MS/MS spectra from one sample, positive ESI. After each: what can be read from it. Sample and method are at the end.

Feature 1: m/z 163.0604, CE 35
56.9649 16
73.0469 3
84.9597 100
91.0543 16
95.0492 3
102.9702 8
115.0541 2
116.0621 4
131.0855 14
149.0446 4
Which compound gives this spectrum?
Ion formula C6H11O5+; adduct and structure open. Another ion of the same compound would help confirm this. Some main peaks are unassigned, so the spectrum may be mixed. The spectrum may be mixed. Eluted at 537 s.

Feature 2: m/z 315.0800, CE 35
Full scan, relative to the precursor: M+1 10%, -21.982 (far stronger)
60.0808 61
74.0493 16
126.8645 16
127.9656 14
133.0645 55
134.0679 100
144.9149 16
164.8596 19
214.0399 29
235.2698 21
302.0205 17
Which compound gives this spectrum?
[M+Na]+ of C10H16N2O8; best candidate, uncertain: EDTA, O=C(O)CN(CCN(CC(=O)O)CC(=O)O)CC(=O)O. Class: Carboxylic acids and derivatives. A better scan would help confirm this. Confidence 0.60. Eluted at 538 s.
Chance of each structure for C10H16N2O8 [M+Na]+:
  EDTA, O=C(O)CN(CCN(CC(=O)O)CC(=O)O)CC(=O)O 0.60
  not listed 0.40
Assigned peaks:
  133.0645 C9H9O+
  60.0808 C3H10N+

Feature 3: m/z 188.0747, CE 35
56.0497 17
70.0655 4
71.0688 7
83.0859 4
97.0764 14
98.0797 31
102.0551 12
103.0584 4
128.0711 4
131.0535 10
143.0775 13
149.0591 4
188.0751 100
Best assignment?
Ion formula C7H11N2O4+; adduct and structure open. What was isolated is the M+1 isotope of that ion. Eluted at 538 s.

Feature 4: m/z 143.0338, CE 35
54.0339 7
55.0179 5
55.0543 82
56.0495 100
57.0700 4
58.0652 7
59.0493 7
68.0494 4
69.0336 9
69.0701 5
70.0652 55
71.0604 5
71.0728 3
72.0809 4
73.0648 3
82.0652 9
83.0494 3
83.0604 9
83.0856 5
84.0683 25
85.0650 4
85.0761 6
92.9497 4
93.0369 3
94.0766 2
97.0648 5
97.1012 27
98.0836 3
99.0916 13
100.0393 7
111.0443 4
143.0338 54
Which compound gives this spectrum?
By mass alone: 69.0336 C4H5O+, 55.0543 C4H7+. The spectrum may be mixed. Eluted at 539 s.

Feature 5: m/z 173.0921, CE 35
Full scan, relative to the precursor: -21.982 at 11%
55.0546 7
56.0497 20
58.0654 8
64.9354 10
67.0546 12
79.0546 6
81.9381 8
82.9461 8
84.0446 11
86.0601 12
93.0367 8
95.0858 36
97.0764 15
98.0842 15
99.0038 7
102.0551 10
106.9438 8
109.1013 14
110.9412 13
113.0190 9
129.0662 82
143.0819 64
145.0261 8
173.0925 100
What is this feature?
Best ion formula, uncertain: C7H13N2O3+. Confidence 0.82. Eluted at 539 s.
Assigned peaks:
  173.0925 C7H13N2O3+ (precursor)
  143.0819 C6H11N2O2+ loss of CH2O
  129.0662 C5H9N2O2+ loss of C2H4O
  102.0551 C4H8NO2+ loss of C3H5NO
  97.0764 C5H9N2+ loss of C2H4O3
  86.0601 C4H8NO+ loss of C3H5NO2
  84.0446 C4H6NO+ loss of C3H7NO2
  79.0546 C6H7+ loss of CH6N2O3
  67.0546 C5H7+
  58.0654 C3H8N+
  56.0497 C3H6N+
  55.0546 C4H7+

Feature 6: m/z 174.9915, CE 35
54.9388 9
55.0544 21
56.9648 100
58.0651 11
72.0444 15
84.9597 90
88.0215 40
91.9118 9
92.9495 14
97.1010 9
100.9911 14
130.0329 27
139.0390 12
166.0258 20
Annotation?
No confident match or formula. The spectrum may be mixed. Eluted at 540 s.

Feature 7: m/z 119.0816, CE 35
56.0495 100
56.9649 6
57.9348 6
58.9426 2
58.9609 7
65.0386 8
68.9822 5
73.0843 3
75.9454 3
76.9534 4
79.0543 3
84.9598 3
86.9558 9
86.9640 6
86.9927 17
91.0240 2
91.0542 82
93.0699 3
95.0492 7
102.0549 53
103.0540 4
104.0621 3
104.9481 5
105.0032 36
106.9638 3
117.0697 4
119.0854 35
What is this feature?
Ion C4H11N2O2+, likely [M+H]+ of C4H10N2O2; structure open. Confidence 0.80. The spectrum may be mixed. Eluted at 540 s.
Chance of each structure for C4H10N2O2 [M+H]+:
  2,4-Diaminobutyric acid, NCCC(N)C(=O)O 0.47
  N-(2-Aminoethyl)glycine, NCCNCC(=O)O 0.15
  2,3-diaminobutanoic acid, CC(N)C(N)C(=O)O 0.03
  not listed 0.35
Assigned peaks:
  102.0549 C4H8NO2+ loss of NH3
  56.0495 C3H6N+ loss of CH5NO2

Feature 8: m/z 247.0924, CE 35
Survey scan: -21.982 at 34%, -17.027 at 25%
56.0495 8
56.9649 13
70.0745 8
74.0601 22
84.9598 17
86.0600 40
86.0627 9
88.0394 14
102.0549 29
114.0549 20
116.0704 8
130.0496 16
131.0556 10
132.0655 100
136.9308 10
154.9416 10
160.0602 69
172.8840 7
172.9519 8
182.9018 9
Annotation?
Ion formula C9H15N2O6+; adduct and structure open. Confidence 1.00. Eluted at 540 s.
Chance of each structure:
  O=C(O)CN(CO)CCN(CC(=O)O)CC(=O)O as [M+H-H2O]+ 0.24
  C=[N+](CCN(CC(=O)O)CC(=O)O)CC(=O)O as [M]+ 0.09
  O=C(O)CN(CCN1COC(=O)C1)CC(=O)O as [M+H]+ (in silico) 0.03
  not listed 0.64
Assigned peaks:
  160.0602 C6H10NO4+ loss of C3H5NO2
  132.0655 C5H10NO3+
  130.0496 C5H8NO3+
  116.0704 C5H10NO2+
  114.0549 C5H8NO2+
  102.0549 C4H8NO2+
  88.0394 C3H6NO2+
  86.0600 C4H8NO+
  74.0601 C3H8NO+
  56.0495 C3H6N+

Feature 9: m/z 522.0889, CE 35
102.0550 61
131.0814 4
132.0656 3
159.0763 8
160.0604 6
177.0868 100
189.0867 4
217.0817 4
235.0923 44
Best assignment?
Candidate ion formulas, none certain: C14H26N3O14P2+ (100% of fragment height). By mass alone: 160.0604 C6H10NO4+, 159.0763 C6H11N2O3+, 102.0550 C4H8NO2+. Eluted at 540 s.

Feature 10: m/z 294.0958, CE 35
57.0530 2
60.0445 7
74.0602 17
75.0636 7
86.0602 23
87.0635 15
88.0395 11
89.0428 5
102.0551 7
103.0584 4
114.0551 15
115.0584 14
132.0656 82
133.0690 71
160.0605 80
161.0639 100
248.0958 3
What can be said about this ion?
By mass alone: 160.0605 C6H10NO4+, 132.0656 C5H10NO3+, 114.0551 C5H8NO2+, 102.0551 C4H8NO2+, 88.0395 C3H6NO2+, 86.0602 C4H8NO+, 74.0602 C3H8NO+, 60.0445 C2H6NO+. The spectrum may be mixed. Eluted at 541 s.

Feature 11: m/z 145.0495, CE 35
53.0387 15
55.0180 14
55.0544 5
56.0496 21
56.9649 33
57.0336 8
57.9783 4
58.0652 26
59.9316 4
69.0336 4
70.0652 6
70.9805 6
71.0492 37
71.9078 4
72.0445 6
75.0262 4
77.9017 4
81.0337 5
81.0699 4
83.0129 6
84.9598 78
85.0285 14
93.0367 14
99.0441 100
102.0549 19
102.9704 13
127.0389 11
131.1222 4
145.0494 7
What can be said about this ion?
Ion formula C6H9O4+; adduct and structure open. Some main peaks are unassigned, so the spectrum may be mixed. The spectrum may be mixed. Eluted at 542 s.

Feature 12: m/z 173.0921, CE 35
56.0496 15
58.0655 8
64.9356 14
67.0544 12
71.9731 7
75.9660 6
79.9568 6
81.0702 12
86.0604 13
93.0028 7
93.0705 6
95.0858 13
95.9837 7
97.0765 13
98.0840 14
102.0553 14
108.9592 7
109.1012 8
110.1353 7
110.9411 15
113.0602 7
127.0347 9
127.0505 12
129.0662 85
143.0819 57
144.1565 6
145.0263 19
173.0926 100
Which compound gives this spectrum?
Best ion formula, uncertain: C7H13N2O3+. Confidence 0.82. Eluted at 542 s.
Assigned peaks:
  173.0926 C7H13N2O3+ (precursor)
  143.0819 C6H11N2O2+ loss of CH2O
  129.0662 C5H9N2O2+ loss of C2H4O
  127.0505 C5H7N2O2+ loss of C2H6O
  113.0602 C6H9O2+ loss of CH4N2O
  102.0553 C4H8NO2+ loss of C3H5NO
  97.0765 C5H9N2+ loss of C2H4O3
  86.0604 C4H8NO+ loss of C3H5NO2
  81.0702 C6H9+ loss of CH4N2O3
  67.0544 C5H7+
  58.0655 C3H8N+
  56.0496 C3H6N+

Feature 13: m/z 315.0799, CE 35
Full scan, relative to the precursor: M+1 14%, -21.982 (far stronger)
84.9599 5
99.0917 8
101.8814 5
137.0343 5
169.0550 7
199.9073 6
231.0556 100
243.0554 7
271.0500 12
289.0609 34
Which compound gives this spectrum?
Ion formula C10H16N2NaO8+; adduct and structure open. A better scan would help confirm this. Some main peaks are unassigned, so the spectrum may be mixed. Eluted at 542 s.

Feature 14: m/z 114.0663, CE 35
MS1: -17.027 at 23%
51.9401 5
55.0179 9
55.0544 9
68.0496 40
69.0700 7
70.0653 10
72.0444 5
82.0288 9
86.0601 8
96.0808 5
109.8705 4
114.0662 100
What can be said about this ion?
Ion C4H8N3O+, likely [M+H]+ of C4H7N3O; structure open. Eluted at 543 s.

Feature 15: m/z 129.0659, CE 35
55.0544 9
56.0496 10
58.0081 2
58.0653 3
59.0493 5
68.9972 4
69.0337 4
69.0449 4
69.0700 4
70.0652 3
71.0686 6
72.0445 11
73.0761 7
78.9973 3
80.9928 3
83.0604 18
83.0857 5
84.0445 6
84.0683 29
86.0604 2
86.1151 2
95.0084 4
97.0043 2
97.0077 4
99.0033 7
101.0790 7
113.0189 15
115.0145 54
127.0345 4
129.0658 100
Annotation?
Ion formula C5H9N2O2+; adduct and structure open. Confidence 0.98. The spectrum may be mixed. Eluted at 543 s.
Assigned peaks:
  129.0658 C5H9N2O2+ (precursor)
  86.0604 C4H8NO+ loss of HNCO
  84.0445 C4H6NO+ loss of CH3NO
  83.0604 C4H7N2+ loss of CH2O2
  73.0761 C3H9N2+ loss of C2O2
  72.0445 C3H6NO+ loss of C2H3NO
  70.0652 C4H8N+ loss of CHNO2
  69.0449 C3H5N2+ loss of C2H4O2
  69.0337 C4H5O+ loss of CH4N2O
  68.9972 C3HO2+ loss of C2H8N2
  59.0493 C3H7O+ loss of C2H2N2O
  58.0653 C3H8N+ loss of C2HNO2
  56.0496 C3H6N+ loss of C2H3NO2
  55.0544 C4H7+ loss of CH2N2O2

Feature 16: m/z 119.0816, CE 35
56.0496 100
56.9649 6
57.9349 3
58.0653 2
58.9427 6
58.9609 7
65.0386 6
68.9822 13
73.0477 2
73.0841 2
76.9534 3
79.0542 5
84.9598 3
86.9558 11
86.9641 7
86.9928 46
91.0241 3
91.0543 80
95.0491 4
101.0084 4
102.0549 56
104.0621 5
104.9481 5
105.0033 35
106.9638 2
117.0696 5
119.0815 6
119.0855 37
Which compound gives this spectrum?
Ion C4H11N2O2+, likely [M+H]+ of C4H10N2O2; structure open. The spectrum may be mixed. Eluted at 543 s.

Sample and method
Instrument: Thermo Orbitrap ID-X tribrid
Run type: pooled QC
This injection: material: Blood (plasma); chromatography: Reversed phase; Thermo Accucore C18 (100 2.1mm, 2.6um)
Project: Metabolomics of COVID patients
